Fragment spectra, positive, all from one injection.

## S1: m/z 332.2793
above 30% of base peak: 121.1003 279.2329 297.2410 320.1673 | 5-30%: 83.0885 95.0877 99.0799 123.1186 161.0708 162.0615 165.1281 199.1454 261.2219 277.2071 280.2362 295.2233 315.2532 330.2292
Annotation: Ion formula probably C18H38NO4+. Observed at 6.2 min.
Peak assignments: 99.0799 = C6H11O+; 121.1003 = C9H13+; 165.1281 = C11H17O+; 261.2219 = C18H29O+ (H9NO3 lost); 279.2329 = C18H31O2+ (2 H2O + NH3 lost); 297.2410 = C18H33O3+ (H2O + NH3 lost); 315.2532 = C18H35O4+ (NH3 lost)

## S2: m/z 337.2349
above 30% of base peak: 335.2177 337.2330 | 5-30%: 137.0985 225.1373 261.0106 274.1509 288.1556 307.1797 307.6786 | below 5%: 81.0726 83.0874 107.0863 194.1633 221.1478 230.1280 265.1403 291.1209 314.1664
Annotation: Ion formula probably C18H34NaO4+. Another ion of the same compound would help confirm this. Observed at 6.2 min.

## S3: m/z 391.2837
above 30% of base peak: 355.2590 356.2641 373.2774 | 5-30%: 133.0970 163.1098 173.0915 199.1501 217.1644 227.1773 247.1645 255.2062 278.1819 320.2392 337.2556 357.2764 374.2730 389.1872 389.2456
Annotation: Composition C24H39O4+; not identified further. This scan alone may not settle the call. Observed at 6.2 min.

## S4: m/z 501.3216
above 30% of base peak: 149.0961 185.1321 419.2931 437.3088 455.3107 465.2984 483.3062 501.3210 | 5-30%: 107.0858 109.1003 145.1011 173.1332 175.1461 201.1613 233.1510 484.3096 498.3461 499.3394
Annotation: Ion formula probably C30H45O6+. This scan alone may not settle the call. Observed at 6.2 min.

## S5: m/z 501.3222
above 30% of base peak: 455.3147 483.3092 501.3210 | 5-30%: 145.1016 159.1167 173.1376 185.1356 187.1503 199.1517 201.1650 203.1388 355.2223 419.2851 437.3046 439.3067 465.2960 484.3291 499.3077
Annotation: Ion formula probably C30H45O6+. Observed at 6.2 min.

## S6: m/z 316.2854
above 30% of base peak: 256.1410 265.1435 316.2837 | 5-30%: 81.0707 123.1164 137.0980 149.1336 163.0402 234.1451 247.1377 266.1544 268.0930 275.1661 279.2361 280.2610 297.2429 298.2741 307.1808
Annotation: Ion formula probably C18H38NO3+. This scan alone may not settle the call. Observed at 6.2 min.

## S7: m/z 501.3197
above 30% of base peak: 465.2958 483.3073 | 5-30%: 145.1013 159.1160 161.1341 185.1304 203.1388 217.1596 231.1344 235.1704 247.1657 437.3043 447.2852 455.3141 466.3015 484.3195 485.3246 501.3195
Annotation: Ion C30H45O6+, likely [M+H]+ of C30H44O6; structure open. Observed at 6.3 min.
Peak assignments: 145.1013 = C11H13+; 159.1160 = C12H15+; 217.1596 = C15H21O+; 235.1704 = C15H23O2+; 437.3043 = C29H41O3+ (CH2O2 + H2O lost); 455.3141 = C29H43O4+ (CH2O2 lost); 483.3073 = C30H43O5+ (H2O lost); 484.3195 = C30H44O5+•; 501.3195 = precursor

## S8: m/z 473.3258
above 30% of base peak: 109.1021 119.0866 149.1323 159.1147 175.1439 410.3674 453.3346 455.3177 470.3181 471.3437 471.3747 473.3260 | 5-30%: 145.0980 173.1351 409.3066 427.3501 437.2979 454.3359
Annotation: Ion formula probably C29H45O5+. Some main peaks are unassigned, so the spectrum may be mixed. Observed at 6.3 min.

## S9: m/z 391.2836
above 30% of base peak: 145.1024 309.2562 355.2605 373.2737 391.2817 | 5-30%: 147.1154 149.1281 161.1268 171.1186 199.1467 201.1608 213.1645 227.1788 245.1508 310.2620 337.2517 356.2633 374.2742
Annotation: Tentatively 12-Ketolithocholic acid, CC(CCC(=O)O)C1CCC2C3CCC4CC(O)CCC4(C)C3CC(=O)C12C (C24H38O4, [M+H]+). Observed at 6.3 min.
Candidates for C24H38O4 [M+H]+, with the chance of each: 0.52 12-Ketolithocholic acid, CC(CCC(=O)O)C1CCC2C3CCC4CC(O)CCC4(C)C3CC(=O)C12C; 0.07 CC(CCC(=O)O)C1CCC2C3CCC4CCCCC4(C)C3C(=O)C(O)C12C; 0.04 3beta-Hydroxy-11-oxo-5beta-cholan-24-oic Acid, CC(CCC(=O)O)C1CCC2C3CCC4CC(O)CCC4(C)C3C(=O)CC12C; 0.04 3a,7k-chenodeoxy-cholic-acid, CC(CCC(=O)O)C1CCC2C3C(=O)CC4CC(O)CCC4(C)C3CCC12C; 0.04 7beta-Hydroxy-12-oxo-5beta-cholan-24-oic Acid, CC(CCC(=O)O)C1CCC2C3C(O)CC4CCCCC4(C)C3CC(=O)C12C; 0.29 something else
Peak assignments: 199.1467 = C15H19+; 213.1645 = C16H21+; 227.1788 = C17H23+; 309.2562 = C23H33+ (CH6O4 lost); 337.2517 = C24H33O+ (3 H2O lost); 355.2605 = C24H35O2+ (2 H2O lost); 373.2737 = C24H37O3+ (H2O lost); 391.2817 = precursor

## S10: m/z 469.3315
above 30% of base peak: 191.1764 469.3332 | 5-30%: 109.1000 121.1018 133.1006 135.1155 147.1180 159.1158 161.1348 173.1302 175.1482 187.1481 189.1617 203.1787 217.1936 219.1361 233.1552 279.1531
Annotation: Ion formula probably C30H45O4+. This scan alone may not settle the call. Observed at 6.3 min.

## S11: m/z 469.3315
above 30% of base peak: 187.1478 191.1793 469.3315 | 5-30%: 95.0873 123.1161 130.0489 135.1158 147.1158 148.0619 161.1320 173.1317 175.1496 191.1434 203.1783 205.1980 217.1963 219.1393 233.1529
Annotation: Ion formula probably C30H45O4+. Observed at 6.3 min.
Candidates for C30H46O5 [M+H-H2O]+, with the chance of each: 0.10 CC1(C)CCC2(C(=O)O)CCC3(C(=O)O)C(=CCC4C5(C)CCC(O)C(C)(C)C5CCC43C)C2C1; 0.90 something else
Peak assignments: 123.1161 = C9H15+; 135.1158 = C10H15+; 147.1158 = C11H15+; 161.1320 = C12H17+; 173.1317 = C13H17+; 187.1478 = C14H19+; 191.1434 = C13H19O+; 191.1793 = C14H23+; 203.1783 = C15H23+; 233.1529 = C15H21O2+; 469.3315 = precursor

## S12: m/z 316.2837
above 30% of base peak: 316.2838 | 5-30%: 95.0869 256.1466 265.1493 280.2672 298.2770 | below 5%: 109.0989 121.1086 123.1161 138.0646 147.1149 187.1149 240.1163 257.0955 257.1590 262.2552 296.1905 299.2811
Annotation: Ion formula probably C18H38NO3+. Observed at 6.3 min.

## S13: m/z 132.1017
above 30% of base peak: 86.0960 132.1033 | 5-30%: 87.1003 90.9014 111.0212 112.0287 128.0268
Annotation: Formula candidates: C6H14NO2+ (score 0.34, explains 38%). Losses from the precursor: CH2O2 to 86.0960. Low-mass fragments fit 86.0960 C5H12N+. Possible markers: 86.0960 (leucine or isoleucine immonium). Observed at 6.4 min.

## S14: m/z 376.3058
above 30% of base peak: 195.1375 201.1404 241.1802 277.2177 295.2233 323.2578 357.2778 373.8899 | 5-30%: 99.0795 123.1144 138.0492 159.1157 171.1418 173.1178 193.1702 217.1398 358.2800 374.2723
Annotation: Composition C20H42NO5+; not identified further. This scan alone may not settle the call. Some main peaks are unassigned, so the spectrum may be mixed. Observed at 6.4 min.

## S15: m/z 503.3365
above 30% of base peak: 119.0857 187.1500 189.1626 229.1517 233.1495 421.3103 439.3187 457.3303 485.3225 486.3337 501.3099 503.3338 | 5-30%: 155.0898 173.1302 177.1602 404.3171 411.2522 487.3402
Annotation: Composition C30H47O6+; not identified further. Observed at 6.5 min.

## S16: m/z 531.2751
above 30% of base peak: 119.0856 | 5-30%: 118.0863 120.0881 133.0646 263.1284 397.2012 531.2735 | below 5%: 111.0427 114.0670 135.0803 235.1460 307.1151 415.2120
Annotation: Low-mass fragments fit 119.0856 C9H11+, 118.0863 C5H12NO2+. Observed at 6.5 min.

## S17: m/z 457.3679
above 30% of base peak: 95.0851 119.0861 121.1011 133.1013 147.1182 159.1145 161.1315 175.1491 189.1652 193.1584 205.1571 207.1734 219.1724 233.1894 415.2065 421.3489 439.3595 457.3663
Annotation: Ion C30H49O3+, likely [M+H]+ of C30H48O3; structure open. Observed at 6.5 min.
Peak assignments: 95.0851 = C7H11+; 119.0861 = C9H11+; 121.1011 = C9H13+; 133.1013 = C10H13+; 161.1315 = C12H17+; 193.1584 = C13H21O+; 205.1571 = C14H21O+; 207.1734 = C14H23O+; 233.1894 = C16H25O+; 457.3663 = precursor

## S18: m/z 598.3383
above 30% of base peak: 162.0547 208.0599 355.2634 | 5-30%: 163.0575 190.0477 209.0626 356.2630 598.3405 | below 5%: 117.0714 131.0849 134.0617 357.2656 511.3097 547.3267 562.3093 563.3198 580.3235 595.4119
Annotation: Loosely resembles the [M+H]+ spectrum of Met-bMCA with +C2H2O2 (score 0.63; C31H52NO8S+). Observed at 6.5 min.

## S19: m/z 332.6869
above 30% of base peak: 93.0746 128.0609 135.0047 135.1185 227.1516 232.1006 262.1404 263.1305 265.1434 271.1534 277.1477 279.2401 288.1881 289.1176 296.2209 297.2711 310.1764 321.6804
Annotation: Unknown. Observed at 6.6 min.

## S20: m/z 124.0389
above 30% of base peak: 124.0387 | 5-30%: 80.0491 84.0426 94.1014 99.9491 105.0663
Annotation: Ion C6H6NO2+, likely [M+H]+ of C6H5NO2; structure open. Observed at 6.6 min.

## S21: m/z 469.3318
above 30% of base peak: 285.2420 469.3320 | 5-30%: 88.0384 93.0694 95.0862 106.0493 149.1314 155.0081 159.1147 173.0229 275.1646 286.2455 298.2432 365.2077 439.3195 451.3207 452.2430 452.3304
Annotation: Composition C30H45O4+; not identified further. This scan alone may not settle the call. Observed at 6.6 min.
Peak assignments: 93.0694 = C7H9+; 95.0862 = C7H11+; 149.1314 = C11H17+; 275.1646 = C17H23O3+; 285.2420 = C17H33O3+; 439.3195 = C29H43O3+ (CH2O lost); 451.3207 = C30H43O3+ (H2O lost); 452.3304 = C30H44O3+•

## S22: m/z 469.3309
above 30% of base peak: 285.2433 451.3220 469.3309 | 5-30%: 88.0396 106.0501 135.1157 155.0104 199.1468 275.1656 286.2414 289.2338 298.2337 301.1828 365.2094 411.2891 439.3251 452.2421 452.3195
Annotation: Composition C30H45O4+; not identified further. This scan alone may not settle the call. Observed at 6.6 min.
Peak assignments: 135.1157 = C10H15+; 199.1468 = C15H19+; 285.2433 = C17H33O3+; 411.2891 = C27H39O3+ (C3H6O lost); 451.3220 = C30H43O3+ (H2O lost); 469.3309 = precursor

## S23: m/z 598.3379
above 30% of base peak: 162.0543 208.0593 | 5-30%: 190.0487 209.0604 355.2614 562.3129 580.3141 | below 5%: 135.1172 163.0582 181.0991 199.1486 245.1535 339.2498 356.2720 373.2735 563.3156 575.3265 595.3389
Annotation: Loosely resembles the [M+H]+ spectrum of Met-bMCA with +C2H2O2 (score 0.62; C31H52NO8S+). Observed at 6.6 min.

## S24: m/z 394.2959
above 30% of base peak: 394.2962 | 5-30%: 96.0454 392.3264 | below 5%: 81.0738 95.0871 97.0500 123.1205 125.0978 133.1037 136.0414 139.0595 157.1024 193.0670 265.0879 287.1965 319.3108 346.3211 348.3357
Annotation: Ion formula probably C23H40NO4+. This scan alone may not settle the call. Observed at 6.6 min.

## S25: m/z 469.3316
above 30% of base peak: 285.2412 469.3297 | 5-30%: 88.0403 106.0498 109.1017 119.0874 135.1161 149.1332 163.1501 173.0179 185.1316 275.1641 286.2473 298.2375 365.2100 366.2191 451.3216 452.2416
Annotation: Composition C30H45O4+; not identified further. This scan alone may not settle the call. Observed at 6.6 min.
Peak assignments: 109.1017 = C8H13+; 135.1161 = C10H15+; 149.1332 = C11H17+; 185.1316 = C14H17+; 275.1641 = C17H23O3+; 285.2412 = C17H33O3+; 451.3216 = C30H43O3+ (H2O lost); 469.3297 = precursor

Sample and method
Organism or sample type: Mus musculus
Acquired on: maXis
Sample metadata: material: feces; treatment: normal chow diet; method: reverse phase C18, ESI positive, maXis Impact HD; antibiotics: none; genotype: wild type; extract: ethanol-water (9:1); time: 6 months; strain: C57Bl/6
Study: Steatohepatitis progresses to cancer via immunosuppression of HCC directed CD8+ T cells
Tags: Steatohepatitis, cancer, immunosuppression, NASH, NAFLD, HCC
